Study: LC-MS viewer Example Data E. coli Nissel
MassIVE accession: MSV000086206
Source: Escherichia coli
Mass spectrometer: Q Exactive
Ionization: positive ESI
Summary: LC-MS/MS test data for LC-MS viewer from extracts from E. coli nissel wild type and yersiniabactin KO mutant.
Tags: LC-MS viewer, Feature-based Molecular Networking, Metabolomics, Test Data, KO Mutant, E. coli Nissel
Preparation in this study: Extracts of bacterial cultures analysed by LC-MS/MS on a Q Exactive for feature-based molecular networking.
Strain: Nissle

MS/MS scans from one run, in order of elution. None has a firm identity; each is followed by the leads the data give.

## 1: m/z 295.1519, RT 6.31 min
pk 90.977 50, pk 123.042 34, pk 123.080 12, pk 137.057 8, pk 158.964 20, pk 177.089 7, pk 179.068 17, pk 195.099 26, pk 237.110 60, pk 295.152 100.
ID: Tentative composition C14H24NaO5+.
Annotated peaks: m/z 295.152 C14H24NaO5+ precursor | m/z 237.110 C11H18NaO4+ (loss of C3H6O) | m/z 195.099 C9H16NaO3+ | m/z 179.068 C8H12NaO3+ | m/z 177.089 C9H14NaO2+ | m/z 137.057 C6H10NaO2+ | m/z 123.080 C8H11O+ | m/z 123.042 C5H8NaO2+

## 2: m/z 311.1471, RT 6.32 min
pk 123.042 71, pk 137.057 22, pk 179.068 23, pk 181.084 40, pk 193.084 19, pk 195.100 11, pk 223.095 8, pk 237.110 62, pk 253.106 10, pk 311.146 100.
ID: C14H24NaO6+; most likely C14H24O6 as [M+Na]+. No structure assigned.
Annotated peaks: m/z 311.146 C14H24NaO6+ precursor | m/z 237.110 C11H18NaO4+ (loss of C3H6O2) | m/z 223.095 C10H16NaO4+ (loss of C4H8O2) | m/z 195.100 C9H16NaO3+ | m/z 193.084 C9H14NaO3+ | m/z 181.084 C8H14NaO3+ | m/z 179.068 C8H12NaO3+ | m/z 137.057 C6H10NaO2+ | m/z 123.042 C5H8NaO2+

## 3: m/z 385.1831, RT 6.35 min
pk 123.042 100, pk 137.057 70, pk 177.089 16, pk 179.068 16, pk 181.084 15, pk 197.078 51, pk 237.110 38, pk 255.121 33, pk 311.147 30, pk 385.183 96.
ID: Tentative composition C17H30NaO8+.
Annotated peaks: m/z 385.183 C17H30NaO8+ precursor | m/z 311.147 C14H24NaO6+ (loss of C3H6O2) | m/z 255.121 C11H20NaO5+ | m/z 237.110 C11H18NaO4+ | m/z 197.078 C8H14NaO4+ | m/z 181.084 C8H14NaO3+ | m/z 179.068 C8H12NaO3+ | m/z 177.089 C9H14NaO2+ | m/z 137.057 C6H10NaO2+ | m/z 123.042 C5H8NaO2+

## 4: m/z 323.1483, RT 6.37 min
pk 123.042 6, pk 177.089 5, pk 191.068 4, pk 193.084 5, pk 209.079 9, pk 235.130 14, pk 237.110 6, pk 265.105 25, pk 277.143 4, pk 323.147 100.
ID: C15H24NaO6+; most likely C15H24O6 as [M+Na]+. No structure assigned.
Annotated peaks: m/z 323.147 C15H24NaO6+ precursor | m/z 265.105 C12H18NaO5+ (loss of C3H6O) | m/z 237.110 C11H18NaO4+ (loss of C4H6O2) | m/z 235.130 C12H20NaO3+ (loss of C3H4O3) | m/z 209.079 C9H14NaO4+ | m/z 193.084 C9H14NaO3+ | m/z 191.068 C9H12NaO3+ | m/z 177.089 C9H14NaO2+ | m/z 123.042 C5H8NaO2+

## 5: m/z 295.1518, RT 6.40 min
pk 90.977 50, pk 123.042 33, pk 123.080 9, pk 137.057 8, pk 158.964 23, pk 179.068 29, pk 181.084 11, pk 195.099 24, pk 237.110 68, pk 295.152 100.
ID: Tentative composition C14H24NaO5+.
Annotated peaks: m/z 295.152 C14H24NaO5+ precursor | m/z 237.110 C11H18NaO4+ (loss of C3H6O) | m/z 195.099 C9H16NaO3+ | m/z 181.084 C8H14NaO3+ | m/z 179.068 C8H12NaO3+ | m/z 137.057 C6H10NaO2+ | m/z 123.080 C8H11O+ | m/z 123.042 C5H8NaO2+

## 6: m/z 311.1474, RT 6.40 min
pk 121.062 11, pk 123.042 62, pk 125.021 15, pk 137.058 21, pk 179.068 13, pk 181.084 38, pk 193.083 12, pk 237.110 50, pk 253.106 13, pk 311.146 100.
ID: C14H24NaO6+; most likely C14H24O6 as [M+Na]+. No structure assigned.
Annotated peaks: m/z 311.146 C14H24NaO6+ precursor | m/z 253.106 C11H18NaO5+ (loss of C3H6O) | m/z 237.110 C11H18NaO4+ (loss of C3H6O2) | m/z 193.083 C9H14NaO3+ | m/z 181.084 C8H14NaO3+ | m/z 179.068 C8H12NaO3+ | m/z 137.058 C6H10NaO2+ | m/z 125.021 C4H6NaO3+ | m/z 123.042 C5H8NaO2+ | m/z 121.062 C6H10NaO+

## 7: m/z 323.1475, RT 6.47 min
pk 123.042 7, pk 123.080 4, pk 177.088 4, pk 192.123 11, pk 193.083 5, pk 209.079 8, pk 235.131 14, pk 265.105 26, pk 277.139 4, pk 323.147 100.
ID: C15H24NaO6+; most likely C15H24O6 as [M+Na]+. No structure assigned.
Annotated peaks: m/z 323.147 C15H24NaO6+ precursor | m/z 265.105 C12H18NaO5+ (loss of C3H6O) | m/z 235.131 C12H20NaO3+ (loss of C3H4O3) | m/z 209.079 C9H14NaO4+ | m/z 193.083 C9H14NaO3+ | m/z 177.088 C9H14NaO2+ | m/z 123.080 C8H11O+ | m/z 123.042 C5H8NaO2+

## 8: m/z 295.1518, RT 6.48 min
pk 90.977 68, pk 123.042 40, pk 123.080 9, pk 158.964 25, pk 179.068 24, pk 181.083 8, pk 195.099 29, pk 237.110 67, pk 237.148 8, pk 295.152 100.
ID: Tentative composition C14H24NaO5+.
Annotated peaks: m/z 295.152 C14H24NaO5+ precursor | m/z 237.148 C14H21O3+ (loss of H3NaO2) | m/z 237.110 C11H18NaO4+ (loss of C3H6O) | m/z 195.099 C9H16NaO3+ | m/z 181.083 C8H14NaO3+ | m/z 179.068 C8H12NaO3+ | m/z 123.080 C8H11O+ | m/z 123.042 C5H8NaO2+

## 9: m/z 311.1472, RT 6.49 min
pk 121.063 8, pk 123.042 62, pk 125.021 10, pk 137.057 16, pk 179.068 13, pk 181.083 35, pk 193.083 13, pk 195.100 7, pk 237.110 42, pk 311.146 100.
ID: C14H24NaO6+; most likely C14H24O6 as [M+Na]+. No structure assigned.
Annotated peaks: m/z 311.146 C14H24NaO6+ precursor | m/z 237.110 C11H18NaO4+ (loss of C3H6O2) | m/z 195.100 C9H16NaO3+ | m/z 193.083 C9H14NaO3+ | m/z 181.083 C8H14NaO3+ | m/z 179.068 C8H12NaO3+ | m/z 137.057 C6H10NaO2+ | m/z 125.021 C4H6NaO3+ | m/z 123.042 C5H8NaO2+ | m/z 121.063 C6H10NaO+

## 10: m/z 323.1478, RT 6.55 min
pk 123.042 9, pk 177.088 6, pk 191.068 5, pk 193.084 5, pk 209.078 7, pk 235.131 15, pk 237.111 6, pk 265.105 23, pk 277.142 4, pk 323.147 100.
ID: C15H24NaO6+; most likely C15H24O6 as [M+Na]+. No structure assigned.
Annotated peaks: m/z 323.147 C15H24NaO6+ precursor | m/z 277.142 C14H22NaO4+ (loss of CH2O2) | m/z 265.105 C12H18NaO5+ (loss of C3H6O) | m/z 237.111 C11H18NaO4+ (loss of C4H6O2) | m/z 235.131 C12H20NaO3+ (loss of C3H4O3) | m/z 209.078 C9H14NaO4+ | m/z 193.084 C9H14NaO3+ | m/z 191.068 C9H12NaO3+ | m/z 177.088 C9H14NaO2+ | m/z 123.042 C5H8NaO2+

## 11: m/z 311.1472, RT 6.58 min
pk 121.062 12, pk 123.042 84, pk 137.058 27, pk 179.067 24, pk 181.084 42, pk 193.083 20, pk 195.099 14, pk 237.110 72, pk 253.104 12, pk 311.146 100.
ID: C14H24NaO6+; most likely C14H24O6 as [M+Na]+. No structure assigned.
Annotated peaks: m/z 311.146 C14H24NaO6+ precursor | m/z 253.104 C11H18NaO5+ (loss of C3H6O) | m/z 237.110 C11H18NaO4+ (loss of C3H6O2) | m/z 195.099 C9H16NaO3+ | m/z 193.083 C9H14NaO3+ | m/z 181.084 C8H14NaO3+ | m/z 179.067 C8H12NaO3+ | m/z 137.058 C6H10NaO2+ | m/z 123.042 C5H8NaO2+ | m/z 121.062 C6H10NaO+

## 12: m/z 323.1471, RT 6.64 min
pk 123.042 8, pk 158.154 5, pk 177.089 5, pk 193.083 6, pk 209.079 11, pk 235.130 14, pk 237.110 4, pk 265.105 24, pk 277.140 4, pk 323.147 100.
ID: C15H24NaO6+; most likely C15H24O6 as [M+Na]+. No structure assigned.
Annotated peaks: m/z 323.147 C15H24NaO6+ precursor | m/z 277.140 C14H22NaO4+ (loss of CH2O2) | m/z 265.105 C12H18NaO5+ (loss of C3H6O) | m/z 237.110 C11H18NaO4+ (loss of C4H6O2) | m/z 235.130 C12H20NaO3+ (loss of C3H4O3) | m/z 209.079 C9H14NaO4+ | m/z 193.083 C9H14NaO3+ | m/z 177.089 C9H14NaO2+ | m/z 123.042 C5H8NaO2+

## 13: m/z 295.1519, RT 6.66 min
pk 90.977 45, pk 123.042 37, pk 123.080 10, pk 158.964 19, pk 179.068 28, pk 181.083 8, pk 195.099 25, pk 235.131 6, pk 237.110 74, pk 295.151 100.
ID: Tentative composition C14H24NaO5+.
Annotated peaks: m/z 295.151 C14H24NaO5+ precursor | m/z 237.110 C11H18NaO4+ (loss of C3H6O) | m/z 235.131 C12H20NaO3+ (loss of C2H4O2) | m/z 195.099 C9H16NaO3+ | m/z 181.083 C8H14NaO3+ | m/z 179.068 C8H12NaO3+ | m/z 123.080 C8H11O+ | m/z 123.042 C5H8NaO2+

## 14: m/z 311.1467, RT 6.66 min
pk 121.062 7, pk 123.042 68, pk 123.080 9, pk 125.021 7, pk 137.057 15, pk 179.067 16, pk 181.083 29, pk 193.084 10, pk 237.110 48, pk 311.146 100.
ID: C14H24NaO6+; most likely C14H24O6 as [M+Na]+. No structure assigned.
Annotated peaks: m/z 311.146 C14H24NaO6+ precursor | m/z 237.110 C11H18NaO4+ (loss of C3H6O2) | m/z 193.084 C9H14NaO3+ | m/z 181.083 C8H14NaO3+ | m/z 179.067 C8H12NaO3+ | m/z 137.057 C6H10NaO2+ | m/z 125.021 C4H6NaO3+ | m/z 123.080 C8H11O+ | m/z 123.042 C5H8NaO2+ | m/z 121.062 C6H10NaO+

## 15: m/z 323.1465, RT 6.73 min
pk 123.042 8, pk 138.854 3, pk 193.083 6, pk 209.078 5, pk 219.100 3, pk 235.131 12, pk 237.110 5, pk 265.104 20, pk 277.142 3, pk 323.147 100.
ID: C15H24NaO6+; most likely C15H24O6 as [M+Na]+. No structure assigned.
Annotated peaks: m/z 323.147 C15H24NaO6+ precursor | m/z 277.142 C14H22NaO4+ (loss of CH2O2) | m/z 265.104 C12H18NaO5+ (loss of C3H6O) | m/z 237.110 C11H18NaO4+ (loss of C4H6O2) | m/z 235.131 C12H20NaO3+ (loss of C3H4O3) | m/z 219.100 C11H16NaO3+ | m/z 209.078 C9H14NaO4+ | m/z 193.083 C9H14NaO3+ | m/z 123.042 C5H8NaO2+

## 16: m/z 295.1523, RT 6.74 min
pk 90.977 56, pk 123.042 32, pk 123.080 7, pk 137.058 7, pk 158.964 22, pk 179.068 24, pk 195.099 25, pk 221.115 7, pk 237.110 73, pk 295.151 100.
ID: Tentative composition C14H24NaO5+.
Annotated peaks: m/z 295.151 C14H24NaO5+ precursor | m/z 237.110 C11H18NaO4+ (loss of C3H6O) | m/z 221.115 C11H18NaO3+ (loss of C3H6O2) | m/z 195.099 C9H16NaO3+ | m/z 179.068 C8H12NaO3+ | m/z 137.058 C6H10NaO2+ | m/z 123.080 C8H11O+ | m/z 123.042 C5H8NaO2+

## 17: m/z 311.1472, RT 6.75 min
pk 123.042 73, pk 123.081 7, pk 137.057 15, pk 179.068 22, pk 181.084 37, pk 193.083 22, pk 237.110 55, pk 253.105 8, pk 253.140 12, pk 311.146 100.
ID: C14H24NaO6+; most likely C14H24O6 as [M+Na]+. No structure assigned.
Annotated peaks: m/z 311.146 C14H24NaO6+ precursor | m/z 253.140 C12H22NaO4+ (loss of C2H2O2) | m/z 253.105 C11H18NaO5+ (loss of C3H6O) | m/z 237.110 C11H18NaO4+ (loss of C3H6O2) | m/z 193.083 C9H14NaO3+ | m/z 181.084 C8H14NaO3+ | m/z 179.068 C8H12NaO3+ | m/z 137.057 C6H10NaO2+ | m/z 123.081 C8H11O+ | m/z 123.042 C5H8NaO2+

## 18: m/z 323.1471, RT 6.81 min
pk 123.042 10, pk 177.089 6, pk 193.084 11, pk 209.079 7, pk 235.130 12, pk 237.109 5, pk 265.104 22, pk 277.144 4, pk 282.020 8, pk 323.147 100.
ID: C15H24NaO6+; most likely C15H24O6 as [M+Na]+. No structure assigned.
Annotated peaks: m/z 323.147 C15H24NaO6+ precursor | m/z 265.104 C12H18NaO5+ (loss of C3H6O) | m/z 237.109 C11H18NaO4+ (loss of C4H6O2) | m/z 235.130 C12H20NaO3+ (loss of C3H4O3) | m/z 209.079 C9H14NaO4+ | m/z 193.084 C9H14NaO3+ | m/z 177.089 C9H14NaO2+ | m/z 123.042 C5H8NaO2+

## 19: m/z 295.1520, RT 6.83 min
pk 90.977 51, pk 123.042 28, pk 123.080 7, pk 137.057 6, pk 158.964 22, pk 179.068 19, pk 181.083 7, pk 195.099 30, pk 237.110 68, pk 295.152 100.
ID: Tentative composition C14H24NaO5+.
Annotated peaks: m/z 295.152 C14H24NaO5+ precursor | m/z 237.110 C11H18NaO4+ (loss of C3H6O) | m/z 195.099 C9H16NaO3+ | m/z 181.083 C8H14NaO3+ | m/z 179.068 C8H12NaO3+ | m/z 137.057 C6H10NaO2+ | m/z 123.080 C8H11O+ | m/z 123.042 C5H8NaO2+

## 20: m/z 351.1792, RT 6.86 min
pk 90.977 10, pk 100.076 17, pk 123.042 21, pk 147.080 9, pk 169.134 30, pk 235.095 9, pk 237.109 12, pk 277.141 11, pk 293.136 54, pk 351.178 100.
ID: By mass alone: 100.076 C5H10NO+.

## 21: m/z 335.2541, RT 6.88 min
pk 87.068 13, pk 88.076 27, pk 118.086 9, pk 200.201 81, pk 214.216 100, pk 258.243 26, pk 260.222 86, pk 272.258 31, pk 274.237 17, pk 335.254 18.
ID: Formula candidates: C16H35N2O5+ (100% of fragment height). Precursor loses C2H5NO2 to 260.222. By mass alone: 118.086 C5H12NO2+, 88.076 C4H10NO+.

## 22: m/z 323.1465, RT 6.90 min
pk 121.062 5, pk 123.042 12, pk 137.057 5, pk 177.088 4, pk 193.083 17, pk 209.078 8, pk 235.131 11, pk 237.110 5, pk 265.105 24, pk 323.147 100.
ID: C15H24NaO6+; most likely C15H24O6 as [M+Na]+. No structure assigned.
Annotated peaks: m/z 323.147 C15H24NaO6+ precursor | m/z 265.105 C12H18NaO5+ (loss of C3H6O) | m/z 237.110 C11H18NaO4+ (loss of C4H6O2) | m/z 235.131 C12H20NaO3+ (loss of C3H4O3) | m/z 209.078 C9H14NaO4+ | m/z 193.083 C9H14NaO3+ | m/z 177.088 C9H14NaO2+ | m/z 137.057 C6H10NaO2+ | m/z 123.042 C5H8NaO2+ | m/z 121.062 C6H10NaO+

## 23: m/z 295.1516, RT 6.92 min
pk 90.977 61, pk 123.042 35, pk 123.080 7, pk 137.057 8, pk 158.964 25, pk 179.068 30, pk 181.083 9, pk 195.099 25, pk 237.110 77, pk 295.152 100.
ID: Tentative composition C14H24NaO5+.
Annotated peaks: m/z 295.152 C14H24NaO5+ precursor | m/z 237.110 C11H18NaO4+ (loss of C3H6O) | m/z 195.099 C9H16NaO3+ | m/z 181.083 C8H14NaO3+ | m/z 179.068 C8H12NaO3+ | m/z 137.057 C6H10NaO2+ | m/z 123.080 C8H11O+ | m/z 123.042 C5H8NaO2+

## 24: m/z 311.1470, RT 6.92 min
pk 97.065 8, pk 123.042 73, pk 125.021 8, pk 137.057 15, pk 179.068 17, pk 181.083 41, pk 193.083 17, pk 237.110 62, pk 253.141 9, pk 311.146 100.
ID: C14H24NaO6+; most likely C14H24O6 as [M+Na]+. No structure assigned.
Annotated peaks: m/z 311.146 C14H24NaO6+ precursor | m/z 253.141 C12H22NaO4+ (loss of C2H2O2) | m/z 237.110 C11H18NaO4+ (loss of C3H6O2) | m/z 193.083 C9H14NaO3+ | m/z 181.083 C8H14NaO3+ | m/z 179.068 C8H12NaO3+ | m/z 137.057 C6H10NaO2+ | m/z 125.021 C4H6NaO3+ | m/z 123.042 C5H8NaO2+ | m/z 97.065 C6H9O+

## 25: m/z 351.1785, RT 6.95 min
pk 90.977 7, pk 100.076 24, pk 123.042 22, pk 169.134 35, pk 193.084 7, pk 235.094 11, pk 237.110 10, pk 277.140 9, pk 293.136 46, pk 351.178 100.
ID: Tentative composition C17H28NaO6+. The call may need more than this one scan.
Annotated peaks: m/z 351.178 C17H28NaO6+ precursor | m/z 293.136 C14H22NaO5+ (loss of C3H6O) | m/z 277.140 C14H22NaO4+ (loss of C3H6O2) | m/z 237.110 C11H18NaO4+ | m/z 235.094 C11H16NaO4+ | m/z 193.084 C9H14NaO3+ | m/z 123.042 C5H8NaO2+

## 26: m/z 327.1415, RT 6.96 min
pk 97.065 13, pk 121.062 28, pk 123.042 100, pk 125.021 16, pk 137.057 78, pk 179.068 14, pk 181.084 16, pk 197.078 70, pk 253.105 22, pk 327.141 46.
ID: C14H24NaO7+; most likely C14H24O7 as [M+Na]+. No structure assigned.
Annotated peaks: m/z 327.141 C14H24NaO7+ precursor | m/z 253.105 C11H18NaO5+ (loss of C3H6O2) | m/z 197.078 C8H14NaO4+ | m/z 181.084 C8H14NaO3+ | m/z 179.068 C8H12NaO3+ | m/z 137.057 C6H10NaO2+ | m/z 125.021 C4H6NaO3+ | m/z 123.042 C5H8NaO2+ | m/z 121.062 C6H10NaO+ | m/z 97.065 C6H9O+

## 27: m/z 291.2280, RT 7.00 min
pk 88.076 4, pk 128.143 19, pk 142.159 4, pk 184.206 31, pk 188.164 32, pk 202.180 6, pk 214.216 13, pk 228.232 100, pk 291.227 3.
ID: Tentative composition C14H31N2O4+. This scan alone may not settle the call.

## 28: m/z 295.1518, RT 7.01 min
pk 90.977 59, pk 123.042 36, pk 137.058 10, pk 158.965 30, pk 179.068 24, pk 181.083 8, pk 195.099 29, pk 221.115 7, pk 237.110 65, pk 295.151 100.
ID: Tentative composition C14H24NaO5+.
Annotated peaks: m/z 295.151 C14H24NaO5+ precursor | m/z 237.110 C11H18NaO4+ (loss of C3H6O) | m/z 221.115 C11H18NaO3+ (loss of C3H6O2) | m/z 195.099 C9H16NaO3+ | m/z 181.083 C8H14NaO3+ | m/z 179.068 C8H12NaO3+ | m/z 137.058 C6H10NaO2+ | m/z 123.042 C5H8NaO2+

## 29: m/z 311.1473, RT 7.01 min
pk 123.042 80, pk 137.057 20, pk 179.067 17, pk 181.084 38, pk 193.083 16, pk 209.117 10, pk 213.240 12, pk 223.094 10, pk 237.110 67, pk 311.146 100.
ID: C14H24NaO6+; most likely C14H24O6 as [M+Na]+. No structure assigned.
Annotated peaks: m/z 311.146 C14H24NaO6+ precursor | m/z 237.110 C11H18NaO4+ (loss of C3H6O2) | m/z 223.094 C10H16NaO4+ (loss of C4H8O2) | m/z 209.117 C12H17O3+ | m/z 193.083 C9H14NaO3+ | m/z 181.084 C8H14NaO3+ | m/z 179.067 C8H12NaO3+ | m/z 137.057 C6H10NaO2+ | m/z 123.042 C5H8NaO2+

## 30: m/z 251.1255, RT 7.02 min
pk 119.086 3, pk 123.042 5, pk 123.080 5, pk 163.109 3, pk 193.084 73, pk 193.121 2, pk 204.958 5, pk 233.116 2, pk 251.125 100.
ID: C12H20NaO4+; most likely C12H20O4 as [M+Na]+. No structure assigned.
Annotated peaks: m/z 251.125 C12H20NaO4+ precursor | m/z 193.084 C9H14NaO3+ (loss of C3H6O) | m/z 123.080 C8H11O+ | m/z 123.042 C5H8NaO2+

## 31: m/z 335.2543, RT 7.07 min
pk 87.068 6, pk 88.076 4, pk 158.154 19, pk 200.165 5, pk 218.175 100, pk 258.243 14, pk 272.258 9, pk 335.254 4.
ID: Tentative composition C16H35N2O5+.
Annotated peaks: m/z 335.254 C16H35N2O5+ precursor | m/z 258.243 C15H32NO2+ (loss of CH3NO3) | m/z 218.175 C11H24NO3+ | m/z 200.165 C11H22NO2+ | m/z 158.154 C9H20NO+ | m/z 88.076 C4H10NO+

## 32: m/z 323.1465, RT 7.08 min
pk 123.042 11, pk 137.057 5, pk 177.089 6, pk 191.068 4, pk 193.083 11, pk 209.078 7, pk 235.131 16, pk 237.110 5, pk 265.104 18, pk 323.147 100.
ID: C15H24NaO6+; most likely C15H24O6 as [M+Na]+. No structure assigned.
Annotated peaks: m/z 323.147 C15H24NaO6+ precursor | m/z 265.104 C12H18NaO5+ (loss of C3H6O) | m/z 237.110 C11H18NaO4+ (loss of C4H6O2) | m/z 235.131 C12H20NaO3+ (loss of C3H4O3) | m/z 209.078 C9H14NaO4+ | m/z 193.083 C9H14NaO3+ | m/z 191.068 C9H12NaO3+ | m/z 177.089 C9H14NaO2+ | m/z 137.057 C6H10NaO2+ | m/z 123.042 C5H8NaO2+

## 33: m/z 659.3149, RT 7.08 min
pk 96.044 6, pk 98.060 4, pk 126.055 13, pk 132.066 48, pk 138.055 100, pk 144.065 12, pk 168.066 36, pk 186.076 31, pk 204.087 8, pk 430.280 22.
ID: By mass alone: 168.066 C8H10NO3+, 144.065 C6H10NO3+, 138.055 C7H8NO2+, 132.066 C5H10NO3+, 126.055 C6H8NO2+, 96.044 C5H6NO+.

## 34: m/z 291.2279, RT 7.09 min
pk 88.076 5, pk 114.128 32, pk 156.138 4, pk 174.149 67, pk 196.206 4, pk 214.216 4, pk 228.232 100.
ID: Tentative composition C14H31N2O4+.
